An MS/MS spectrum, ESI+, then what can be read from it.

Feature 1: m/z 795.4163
strong (>30%): 141.0179 [C6H5O4+] 159.0301 191.1780 [C14H23+] 203.1789 [C15H23+] 249.1837 [C16H25O2+] 439.3566 [C30H47O2+] 440.3598
medium (5-30%): 171.0283 [C7H7O5+] 183.0232 192.1857 204.1832 205.1951 [C15H25+] 217.0336 [C8H9O7+] 227.0174 [C9H7O7+] 235.1689 [C15H23O2+] 245.0293 [C9H9O8+] 250.1882 263.0406 281.0500 [C9H13O10+] 337.1057 [C20H17O5+] 393.3490 [C29H45+] 394.3544
Tentative composition C41H63O15+. This ion alone may not settle the call. Estimated probability 0.63. Eluted at 6.1 min.

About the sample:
Species: Mus musculus
Instrument: impact
Study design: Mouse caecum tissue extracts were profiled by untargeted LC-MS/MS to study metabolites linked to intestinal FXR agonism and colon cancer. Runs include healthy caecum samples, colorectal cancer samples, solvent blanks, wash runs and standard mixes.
Health: healthy
Method: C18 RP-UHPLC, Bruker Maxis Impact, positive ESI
Extract: methanol-water (1:1)
Material: caecum tissue
Title: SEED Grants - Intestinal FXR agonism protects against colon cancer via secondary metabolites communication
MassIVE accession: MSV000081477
